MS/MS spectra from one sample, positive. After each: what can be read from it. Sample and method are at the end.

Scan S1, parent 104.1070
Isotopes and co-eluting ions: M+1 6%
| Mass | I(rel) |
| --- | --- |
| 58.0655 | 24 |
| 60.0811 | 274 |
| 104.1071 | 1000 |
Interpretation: C5H14NO, seen as [M]+; assigned to Choline, C[N+](C)(C)CCO. Likely class: Organonitrogen compounds. tR 5.1 min. Collision energy 30.
Candidates for C5H14NO [M]+, with the chance of each: Choline, C[N+](C)(C)CCO 0.93 | none of these 0.07
Peak formulas, by exact mass: 104.1071 = C5H14NO+ (precursor) | 60.0811 = C3H10N+ protonated trimethylamine | 58.0655 = C3H8N+ dimethyliminium

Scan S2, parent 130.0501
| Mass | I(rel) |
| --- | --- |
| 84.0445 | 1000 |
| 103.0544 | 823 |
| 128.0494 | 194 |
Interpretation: Ion C5H8NO3+, likely [M+H]+ of C5H7NO3; structure open. The spectrum may be mixed. tR 5.2 min. Collision energy 30.

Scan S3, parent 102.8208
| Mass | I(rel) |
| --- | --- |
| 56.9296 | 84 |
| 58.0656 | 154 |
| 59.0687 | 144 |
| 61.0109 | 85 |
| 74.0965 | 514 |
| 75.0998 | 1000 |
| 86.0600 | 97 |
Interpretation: No confident formula. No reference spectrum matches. tR 4.9 min. Collision energy 30.

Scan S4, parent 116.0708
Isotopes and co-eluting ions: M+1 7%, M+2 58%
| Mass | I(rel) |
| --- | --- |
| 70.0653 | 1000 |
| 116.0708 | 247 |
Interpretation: Likely Proline, O=C(O)C1CCCN1 (C5H9NO2, [M+H]+). Likely class: Carboxylic acids and derivatives. This scan alone may not settle the call. tR 5.1 min. Collision energy 30.
Candidates for C5H9NO2 [M+H]+, with the chance of each: Proline, O=C(O)C1CCCN1 0.84 | none of these 0.16
Peak formulas, by exact mass: 116.0708 = C5H10NO2+ (precursor) | 70.0653 = C4H8N+ pyrrolinium (proline/pyrrolidine immonium)

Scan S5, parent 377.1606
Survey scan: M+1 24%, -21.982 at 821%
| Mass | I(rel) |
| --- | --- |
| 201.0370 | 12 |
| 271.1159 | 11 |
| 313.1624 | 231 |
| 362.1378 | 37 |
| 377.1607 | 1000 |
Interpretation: Ion C15H30NaO7S+, likely [M+Na]+ of C15H30O7S; structure open. This ion alone may not settle the call. tR 5.1 min. Collision energy 30.
Peak formulas, by exact mass: 377.1607 = C15H30NaO7S+ (precursor) | 313.1624 = C14H26NaO6+ loss of CH4OS | 271.1159 = C11H20NaO6+

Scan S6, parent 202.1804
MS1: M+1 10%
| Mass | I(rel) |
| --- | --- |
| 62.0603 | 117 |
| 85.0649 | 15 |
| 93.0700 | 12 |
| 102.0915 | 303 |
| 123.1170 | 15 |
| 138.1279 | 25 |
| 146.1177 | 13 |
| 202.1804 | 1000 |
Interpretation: [M+H]+ of C11H23NO2; best candidate, uncertain: 4-Hydroxy-1-(2-hydroxyethyl)-2,2,6,6-tetramethylpiperidine, CC1(C)CC(O)CC(C)(C)N1CCO. Likely class: Piperidines. tR 5.3 min. Collision energy 30.
Candidates for C11H23NO2 [M+H]+, with the chance of each: 4-Hydroxy-1-(2-hydroxyethyl)-2,2,6,6-tetramethylpiperidine, CC1(C)CC(O)CC(C)(C)N1CCO 0.64 | 1-(2-hydroxyethyl)-2,2,5,6-tetramethylpiperidin-4-ol, CC1C(O)CC(C)(C)N(CCO)C1C 0.04 | 1-(2-hydroxyethyl)-2,2,5,5-tetramethylpiperidin-4-ol, CC1(C)CN(CCO)C(C)(C)CC1O 0.04 | none of these 0.28
Peak formulas, by exact mass: 202.1804 = C11H24NO2+ (precursor) | 146.1177 = C7H16NO2+ loss of C4H8 | 138.1279 = C9H16N+ loss of C2H8O2 | 123.1170 = C9H15+ loss of C2H9NO2 | 102.0915 = C5H12NO+ | 93.0700 = C7H9+ | 85.0649 = C5H9O+ | 62.0603 = C2H8NO+

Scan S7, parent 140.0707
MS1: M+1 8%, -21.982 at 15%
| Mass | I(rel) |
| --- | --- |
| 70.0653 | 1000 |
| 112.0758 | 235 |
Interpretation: Likely N-acetylproline, CC(=O)N1CCCC1C(=O)O (C7H11NO3, [M+H-H2O]+). Likely class: Carboxylic acids and derivatives. tR 5.1 min. Collision energy 30.
Candidates for C7H11NO3 [M+H-H2O]+, with the chance of each: N-acetylproline, CC(=O)N1CCCC1C(=O)O 0.80 | none of these 0.20
Peak formulas, by exact mass: 112.0758 = C6H10NO+ loss of CO | 70.0653 = C4H8N+ pyrrolinium (proline/pyrrolidine immonium)

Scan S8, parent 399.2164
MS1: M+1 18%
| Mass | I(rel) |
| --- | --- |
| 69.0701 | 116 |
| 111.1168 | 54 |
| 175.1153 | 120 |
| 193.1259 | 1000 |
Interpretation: By mass alone: 111.1168 C8H15+, 69.0701 C5H9+. Tentative formulas, best first: C16H35N2O7S+ 0.12. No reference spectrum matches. tR 5.1 min. Collision energy 30.

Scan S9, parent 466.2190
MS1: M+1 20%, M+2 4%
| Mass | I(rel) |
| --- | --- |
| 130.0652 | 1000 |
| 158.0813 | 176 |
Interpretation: Tentative formulas, best first: C22H32N3O8+ 0.86. If right, neutral C22H31N3O8, [M+H]+. Assuming C22H32N3O8+: fragment formulas: 158.0813 C7H12NO3+, 130.0652 C9H8N+. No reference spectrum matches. tR 5.1 min. Collision energy 30.

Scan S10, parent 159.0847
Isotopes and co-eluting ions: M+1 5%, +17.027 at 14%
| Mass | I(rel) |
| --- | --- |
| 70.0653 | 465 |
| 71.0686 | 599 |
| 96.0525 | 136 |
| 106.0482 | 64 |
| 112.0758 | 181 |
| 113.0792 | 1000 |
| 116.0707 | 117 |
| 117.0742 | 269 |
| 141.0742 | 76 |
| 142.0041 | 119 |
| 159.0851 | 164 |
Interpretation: Mass differences fit C2H2O to 117.0742, CH2O2 to 113.0792. No confident formula. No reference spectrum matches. tR 5.1 min. Collision energy 30.

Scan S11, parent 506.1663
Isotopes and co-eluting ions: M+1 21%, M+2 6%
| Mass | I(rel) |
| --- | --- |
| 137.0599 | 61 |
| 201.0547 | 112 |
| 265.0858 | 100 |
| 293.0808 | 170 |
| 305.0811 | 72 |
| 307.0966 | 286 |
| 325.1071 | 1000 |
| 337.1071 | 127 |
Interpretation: Likely COc1cc(C2Oc3c(OC)cc(C=CC(=O)OC(CC(=O)O)C(=O)O)cc3C2CO)ccc1O (C24H24O11, [M+NH4]+). tR 5.2 min. Collision energy 30.
Candidates for C24H24O11 [M+NH4]+, with the chance of each: COc1cc(C2Oc3c(OC)cc(C=CC(=O)OC(CC(=O)O)C(=O)O)cc3C2CO)ccc1O 0.74 | none of these 0.26
Peak formulas, by exact mass: 337.1071 = C20H17O5+ | 325.1071 = C19H17O5+ | 307.0966 = C19H15O4+ | 293.0808 = C18H13O4+ | 265.0858 = C17H13O3+ | 201.0547 = C12H9O3+ | 137.0599 = C8H9O2+

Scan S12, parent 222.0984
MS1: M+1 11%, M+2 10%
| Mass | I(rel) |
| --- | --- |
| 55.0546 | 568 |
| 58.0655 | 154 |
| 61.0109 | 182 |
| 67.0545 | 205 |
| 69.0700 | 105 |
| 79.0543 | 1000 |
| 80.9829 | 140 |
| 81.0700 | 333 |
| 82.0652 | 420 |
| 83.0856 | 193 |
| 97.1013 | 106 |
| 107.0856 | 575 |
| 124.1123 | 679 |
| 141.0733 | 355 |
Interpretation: Ion formula probably C9H20NOS2+. tR 5.0 min. Collision energy 30.
Candidates for C9H19NOS2 [M+H]+, with the chance of each: N-hydroxy-8-methylsulfanyloctanethioamide, CSCCCCCCCC(S)=NO (in silico) 0.12 | none of these 0.88
Peak formulas, by exact mass: 141.0733 = C8H13S+ loss of CH7NOS | 124.1123 = C8H14N+ loss of CH6OS2 | 107.0856 = C8H11+ | 97.1013 = C7H13+ | 83.0856 = C6H11+ | 82.0652 = C5H8N+ | 81.0700 = C6H9+ | 80.9829 = CH5S2+ | 79.0543 = C6H7+ | 69.0700 = C5H9+ | 67.0545 = C5H7+ | 61.0109 = C2H5S+ | 58.0655 = C3H8N+ | 55.0546 = C4H7+

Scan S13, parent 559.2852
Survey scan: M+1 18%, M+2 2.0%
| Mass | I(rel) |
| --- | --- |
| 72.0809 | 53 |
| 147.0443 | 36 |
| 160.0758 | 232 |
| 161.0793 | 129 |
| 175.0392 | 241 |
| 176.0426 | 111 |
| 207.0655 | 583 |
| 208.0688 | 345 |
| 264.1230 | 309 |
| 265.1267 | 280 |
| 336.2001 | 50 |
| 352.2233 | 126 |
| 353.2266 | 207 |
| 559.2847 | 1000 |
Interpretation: Ion C29H40N3O8+, likely [M+H]+ of C29H39N3O8; structure open. The selected precursor is its M+1 isotope peak. tR 5.3 min. Collision energy 30.

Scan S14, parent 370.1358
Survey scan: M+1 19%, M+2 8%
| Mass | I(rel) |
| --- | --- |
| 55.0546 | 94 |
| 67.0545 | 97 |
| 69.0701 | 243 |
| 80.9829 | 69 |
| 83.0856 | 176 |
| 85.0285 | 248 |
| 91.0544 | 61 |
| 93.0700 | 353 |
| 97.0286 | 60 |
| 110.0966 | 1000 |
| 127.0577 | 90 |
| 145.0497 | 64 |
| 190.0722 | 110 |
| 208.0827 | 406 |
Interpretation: [M+H]+ of C14H27NO6S2; best candidate, uncertain: desulfoglucolesquerellin, CSCCCCCCC(=NO)SC1OC(CO)C(O)C(O)C1O. Likely class: Organooxygen compounds. tR 5.3 min. Collision energy 30.
Candidates for C14H27NO6S2 [M+H]+, with the chance of each: desulfoglucolesquerellin, CSCCCCCCC(=NO)SC1OC(CO)C(O)C(O)C1O 0.60 | none of these 0.40
Peak formulas, by exact mass: 208.0827 = C8H18NOS2+ | 190.0722 = C8H16NS2+ | 145.0497 = C6H9O4+ | 127.0577 = C7H11S+ | 110.0966 = C7H12N+ | 97.0286 = C5H5O2+ | 93.0700 = C7H9+ | 91.0544 = C7H7+ | 85.0285 = C4H5O2+ | 83.0856 = C6H11+ | 69.0701 = C5H9+ | 67.0545 = C5H7+ | 55.0546 = C4H7+

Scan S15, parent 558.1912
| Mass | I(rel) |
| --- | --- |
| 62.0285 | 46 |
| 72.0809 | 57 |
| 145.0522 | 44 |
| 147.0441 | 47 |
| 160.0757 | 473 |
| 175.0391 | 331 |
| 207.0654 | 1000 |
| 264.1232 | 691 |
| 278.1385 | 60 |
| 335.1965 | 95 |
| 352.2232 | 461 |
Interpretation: By mass alone: 72.0809 C4H10N+. Tentative formulas, best first: C27H32N3O8S+ 0.42. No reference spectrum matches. The spectrum may be mixed. tR 5.3 min. Collision energy 30.

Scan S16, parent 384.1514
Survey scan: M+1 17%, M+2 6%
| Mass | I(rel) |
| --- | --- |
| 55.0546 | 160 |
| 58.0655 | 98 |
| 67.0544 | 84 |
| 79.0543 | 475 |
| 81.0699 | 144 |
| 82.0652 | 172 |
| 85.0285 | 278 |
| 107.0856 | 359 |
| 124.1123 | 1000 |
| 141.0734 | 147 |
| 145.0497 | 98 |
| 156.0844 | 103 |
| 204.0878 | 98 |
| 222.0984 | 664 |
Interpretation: [M+H]+ of C15H29NO6S2; best candidate, uncertain: CSCCCCCCCC(=NO)SC1OC(CO)C(O)C(O)C1O. tR 5.2 min. Collision energy 30.
Candidates for C15H29NO6S2 [M+H]+, with the chance of each: CSCCCCCCCC(=NO)SC1OC(CO)C(O)C(O)C1O 0.50 | none of these 0.50
Peak formulas, by exact mass: 222.0984 = C9H20NOS2+ | 204.0878 = C9H18NS2+ | 156.0844 = C8H14NS+ | 145.0497 = C6H9O4+ | 141.0734 = C8H13S+ | 124.1123 = C8H14N+ | 107.0856 = C8H11+ | 85.0285 = C4H5O2+ | 82.0652 = C5H8N+ | 81.0699 = C6H9+ | 79.0543 = C6H7+ | 67.0544 = C5H7+ | 58.0655 = C3H8N+ | 55.0546 = C4H7+

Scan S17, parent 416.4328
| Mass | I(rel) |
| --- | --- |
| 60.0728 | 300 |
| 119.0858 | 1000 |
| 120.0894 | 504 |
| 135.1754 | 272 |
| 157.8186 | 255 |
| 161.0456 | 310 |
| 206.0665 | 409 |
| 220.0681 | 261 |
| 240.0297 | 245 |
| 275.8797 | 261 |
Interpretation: By mass alone: 161.0456 C7H5N4O+, 119.0858 C9H11+. No confident formula. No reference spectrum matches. tR 4.9 min. Collision energy 30.

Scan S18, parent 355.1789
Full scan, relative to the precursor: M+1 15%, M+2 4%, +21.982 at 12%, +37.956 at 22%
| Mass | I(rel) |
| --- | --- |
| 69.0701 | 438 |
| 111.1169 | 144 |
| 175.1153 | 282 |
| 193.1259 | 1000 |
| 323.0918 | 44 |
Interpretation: Ion C15H31O7S+, likely [M+H]+ of C15H30O7S; structure open. tR 5.1 min. Collision energy 30.
Candidates for C15H30O7S [M+H]+, with the chance of each: C[S+]([O-])CCCCCCCCOC1OC(CO)C(O)C(O)C1O (in silico) 0.18 | none of these 0.82
Peak formulas, by exact mass: 193.1259 = C9H21O2S+ | 175.1153 = C9H19OS+ | 111.1169 = C8H15+ | 69.0701 = C5H9+

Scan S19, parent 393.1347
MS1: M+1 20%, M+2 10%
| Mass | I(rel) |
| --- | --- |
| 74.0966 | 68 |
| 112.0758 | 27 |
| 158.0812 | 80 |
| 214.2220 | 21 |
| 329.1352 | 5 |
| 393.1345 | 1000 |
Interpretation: Ion formula probably C15H30KO7S+. This ion alone may not settle the call. tR 5.1 min. Collision energy 30.

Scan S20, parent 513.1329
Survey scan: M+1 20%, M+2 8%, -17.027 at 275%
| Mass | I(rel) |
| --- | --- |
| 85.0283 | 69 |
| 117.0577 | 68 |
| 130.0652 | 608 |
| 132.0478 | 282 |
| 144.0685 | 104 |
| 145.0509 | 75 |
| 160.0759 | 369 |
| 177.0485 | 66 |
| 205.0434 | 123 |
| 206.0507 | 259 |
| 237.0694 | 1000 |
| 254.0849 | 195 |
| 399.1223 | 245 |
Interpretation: By mass alone: 145.0509 C7H5N4+, 130.0652 C9H8N+, 85.0283 C4H5O2+. Possible markers: 130.0652 (indole methylene). Tentative formulas, best first: C25H25N2O8S+ 0.36. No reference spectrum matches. tR 5.3 min. Collision energy 30.

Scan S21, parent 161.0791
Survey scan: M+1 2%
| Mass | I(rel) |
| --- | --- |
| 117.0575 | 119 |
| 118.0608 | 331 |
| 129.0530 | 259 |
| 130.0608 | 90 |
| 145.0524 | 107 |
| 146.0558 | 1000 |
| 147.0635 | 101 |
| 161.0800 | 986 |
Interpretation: The ion is C10H10NO+. The selected precursor is its M+1 isotope peak. tR 5.2 min. Collision energy 30.

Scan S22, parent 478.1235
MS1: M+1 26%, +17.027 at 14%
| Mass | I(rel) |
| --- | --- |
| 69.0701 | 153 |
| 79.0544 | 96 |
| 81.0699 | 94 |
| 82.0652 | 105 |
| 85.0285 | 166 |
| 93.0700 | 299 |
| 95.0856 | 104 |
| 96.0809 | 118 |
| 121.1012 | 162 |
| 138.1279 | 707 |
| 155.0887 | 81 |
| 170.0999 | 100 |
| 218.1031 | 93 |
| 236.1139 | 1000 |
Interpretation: [M+H]+ of C16H31NO9S3; best candidate, uncertain: (Methylsulfanyl)octyl glucosinolate, CSCCCCCCCCC(=NOS(=O)(=O)O)SC1OC(CO)C(O)C(O)C1O. Likely class: Organooxygen compounds. tR 5.0 min. Collision energy 30.
Candidates for C16H31NO9S3 [M+H]+, with the chance of each: (Methylsulfanyl)octyl glucosinolate, CSCCCCCCCCC(=NOS(=O)(=O)O)SC1OC(CO)C(O)C(O)C1O 0.53 | none of these 0.47
Peak formulas, by exact mass: 170.0999 = C9H16NS+ | 155.0887 = C9H15S+ | 138.1279 = C9H16N+ | 121.1012 = C9H13+ | 96.0809 = C6H10N+ | 95.0856 = C7H11+ | 93.0700 = C7H9+ | 85.0285 = C4H5O2+ | 82.0652 = C5H8N+ | 81.0699 = C6H9+ | 79.0544 = C6H7+ | 69.0701 = C5H9+

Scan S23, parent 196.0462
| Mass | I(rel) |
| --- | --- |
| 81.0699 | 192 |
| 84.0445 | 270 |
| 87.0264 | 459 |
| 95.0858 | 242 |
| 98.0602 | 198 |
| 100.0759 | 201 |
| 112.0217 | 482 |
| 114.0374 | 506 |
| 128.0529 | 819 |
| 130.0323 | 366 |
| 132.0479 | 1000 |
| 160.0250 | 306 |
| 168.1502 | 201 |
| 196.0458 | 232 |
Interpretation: Ion formula probably C6H14NO2S2+. The spectrum may be mixed. tR 5.1 min. Collision energy 30.
Peak formulas, by exact mass: 196.0458 = C6H14NO2S2+ (precursor) | 160.0250 = C6H10NS2+ loss of 2 H2O | 132.0479 = C5H10NOS+ loss of CH4OS | 130.0323 = C5H8NOS+ loss of CH6OS | 128.0529 = C6H10NS+ loss of H4O2S | 114.0374 = C5H8NS+ loss of CH6O2S | 112.0217 = C5H6NS+ loss of CH8O2S | 100.0759 = C5H10NO+ loss of CH4OS2 | 98.0602 = C5H8NO+ loss of CH6OS2 | 87.0264 = C4H7S+ | 84.0445 = C4H6NO+ | 81.0699 = C6H9+

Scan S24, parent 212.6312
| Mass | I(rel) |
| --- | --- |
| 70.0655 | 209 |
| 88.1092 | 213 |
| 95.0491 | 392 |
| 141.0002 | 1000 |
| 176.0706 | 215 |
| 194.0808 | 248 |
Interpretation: No confident formula. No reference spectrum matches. tR 5.0 min. Collision energy 30.

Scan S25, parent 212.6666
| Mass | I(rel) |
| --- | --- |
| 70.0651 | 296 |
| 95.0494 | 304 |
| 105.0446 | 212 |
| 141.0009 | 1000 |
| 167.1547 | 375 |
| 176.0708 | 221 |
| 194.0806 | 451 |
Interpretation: No confident formula. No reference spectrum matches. tR 5.0 min. Collision energy 30.

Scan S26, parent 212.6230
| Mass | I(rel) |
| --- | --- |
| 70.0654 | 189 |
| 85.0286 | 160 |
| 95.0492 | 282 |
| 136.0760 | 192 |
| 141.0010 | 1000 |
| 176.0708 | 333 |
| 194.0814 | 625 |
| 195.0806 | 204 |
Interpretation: No confident formula. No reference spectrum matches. The spectrum may be mixed. tR 4.9 min. Collision energy 30.

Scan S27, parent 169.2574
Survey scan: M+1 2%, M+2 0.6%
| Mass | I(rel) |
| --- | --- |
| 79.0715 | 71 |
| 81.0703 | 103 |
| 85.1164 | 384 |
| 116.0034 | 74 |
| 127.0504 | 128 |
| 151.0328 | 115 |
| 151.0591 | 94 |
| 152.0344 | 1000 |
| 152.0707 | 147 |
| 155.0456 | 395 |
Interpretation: No confident formula. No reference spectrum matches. tR 5.3 min. Collision energy 30.

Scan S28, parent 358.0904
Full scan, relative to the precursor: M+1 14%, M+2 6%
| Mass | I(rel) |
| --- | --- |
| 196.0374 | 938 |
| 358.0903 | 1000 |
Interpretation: Ion C13H21KNO8+, likely [M+K]+ of C13H21NO8; structure open. Likely class: Carboxylic acids and derivatives. This ion alone may not settle the call. tR 5.1 min. Collision energy 30.
Peak formulas, by exact mass: 358.0903 = C13H21KNO8+ (precursor) | 196.0374 = C7H11KNO3+

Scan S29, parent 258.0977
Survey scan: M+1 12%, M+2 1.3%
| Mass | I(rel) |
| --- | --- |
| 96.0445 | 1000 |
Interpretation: Ion formula probably C11H16NO6+. This scan alone may not settle the call. tR 5.3 min. Collision energy 30.
Peak formulas, by exact mass: 96.0445 = C5H6NO+

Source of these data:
Source: Arabidopsis thaliana
Mass spectrometer: Thermo Q Exactive HF hybrid Orbitrap
Sample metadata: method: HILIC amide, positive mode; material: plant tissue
Title: Arabidopsis Nit1 knockout metabolomics
